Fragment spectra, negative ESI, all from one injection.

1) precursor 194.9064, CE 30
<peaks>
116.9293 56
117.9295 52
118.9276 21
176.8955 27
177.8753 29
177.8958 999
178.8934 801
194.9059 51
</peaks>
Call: Reads as inorganic or metal-containing ion. RT = 0.1 min

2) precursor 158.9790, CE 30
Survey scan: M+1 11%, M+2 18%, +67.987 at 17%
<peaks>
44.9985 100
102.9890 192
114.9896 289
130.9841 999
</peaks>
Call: Reads as magnesium adduct ion (MgC3H3O6-). RT = 0.0 min

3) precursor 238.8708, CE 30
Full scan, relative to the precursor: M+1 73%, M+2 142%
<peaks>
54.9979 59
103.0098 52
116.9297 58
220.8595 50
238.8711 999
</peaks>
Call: Reads as inorganic or metal-containing ion. This scan alone may not settle the call. RT = 0.0 min

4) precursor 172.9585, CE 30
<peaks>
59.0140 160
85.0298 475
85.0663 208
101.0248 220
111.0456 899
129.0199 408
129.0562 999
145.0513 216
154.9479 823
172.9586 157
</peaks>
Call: Neutral losses: H2O to 154.9479. No confident formula. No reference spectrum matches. The spectrum may be mixed. RT = 0.0 min

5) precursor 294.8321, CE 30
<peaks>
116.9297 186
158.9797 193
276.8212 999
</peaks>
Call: Reads as inorganic or metal-containing ion. This scan alone may not settle the call. RT = 0.1 min

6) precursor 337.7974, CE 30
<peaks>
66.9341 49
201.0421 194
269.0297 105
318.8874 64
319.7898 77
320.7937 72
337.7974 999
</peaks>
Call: Reads as inorganic or metal-containing ion. This scan alone may not settle the call. RT = 0.1 min

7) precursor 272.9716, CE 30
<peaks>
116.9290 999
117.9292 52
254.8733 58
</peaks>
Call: Reads as inorganic or metal-containing ion. The spectrum may be mixed. RT = 0.0 min

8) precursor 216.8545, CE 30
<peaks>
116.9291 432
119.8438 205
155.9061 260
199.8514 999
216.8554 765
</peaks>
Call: Reads as inorganic or metal-containing ion. RT = 0.1 min

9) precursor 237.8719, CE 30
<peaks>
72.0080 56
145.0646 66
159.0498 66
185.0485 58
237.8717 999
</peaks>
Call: Reads as inorganic or metal-containing ion. This scan alone may not settle the call. RT = 0.0 min

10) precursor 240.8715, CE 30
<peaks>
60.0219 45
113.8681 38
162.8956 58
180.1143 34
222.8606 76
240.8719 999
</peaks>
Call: Reads as inorganic or metal-containing ion. RT = 0.0 min

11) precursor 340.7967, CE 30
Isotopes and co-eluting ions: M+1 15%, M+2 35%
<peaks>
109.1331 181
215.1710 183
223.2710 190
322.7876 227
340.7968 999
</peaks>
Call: Reads as inorganic or metal-containing ion. This scan alone may not settle the call. RT = 0.1 min

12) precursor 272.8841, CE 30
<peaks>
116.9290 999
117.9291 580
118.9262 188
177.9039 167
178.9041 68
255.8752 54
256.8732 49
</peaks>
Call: Reads as inorganic or metal-containing ion. RT = 0.1 min

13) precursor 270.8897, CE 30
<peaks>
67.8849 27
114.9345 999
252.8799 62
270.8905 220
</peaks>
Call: Reads as inorganic or metal-containing ion. This scan alone may not settle the call. RT = 0.1 min

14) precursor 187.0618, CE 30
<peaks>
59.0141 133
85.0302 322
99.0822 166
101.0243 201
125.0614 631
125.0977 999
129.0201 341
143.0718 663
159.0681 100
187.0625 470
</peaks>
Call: Likely formula C8H12O5 ([M-H]-, ion C8H11O5-). RT = 0.1 min.
Ranked candidates for C8H12O5 [M-H]-: 0.17 5-ethyl-5-hydroxy-2,2-dimethyl-1,3-dioxane-4,6-dione, CCC1(O)C(=O)OC(C)(C)OC1=O; 0.11 3-(2,2-dimethyl-5-oxo-1,3-dioxolan-4-yl)propanoic acid, CC1(C)OC(=O)C(CCC(=O)O)O1; 0.72 none of these
Peak assignments: 59.0141 = C2H3O2-; 85.0302 = C4H5O2-; 99.0822 = C6H11O- (C2O4 lost); 101.0243 = C4H5O3- (C4H6O2 lost); 125.0614 = C7H9O2- (CH2O3 lost); 129.0201 = C5H5O4- (C3H6O lost); 143.0718 = C7H11O3- (CO2 lost); 187.0625 = precursor

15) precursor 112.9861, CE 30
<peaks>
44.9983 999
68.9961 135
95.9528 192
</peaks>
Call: Composition C2F3O2-; not identified further. Some main peaks are unassigned, so the spectrum may be mixed. RT = 0.0 min

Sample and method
MS platform: Thermo Orbitrap Exploris 120
Method: negative ion mode
Group: thermophile
Strain: isolate BR2
Treatment: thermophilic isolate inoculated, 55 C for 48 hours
Material: sterilized milk culture
Sample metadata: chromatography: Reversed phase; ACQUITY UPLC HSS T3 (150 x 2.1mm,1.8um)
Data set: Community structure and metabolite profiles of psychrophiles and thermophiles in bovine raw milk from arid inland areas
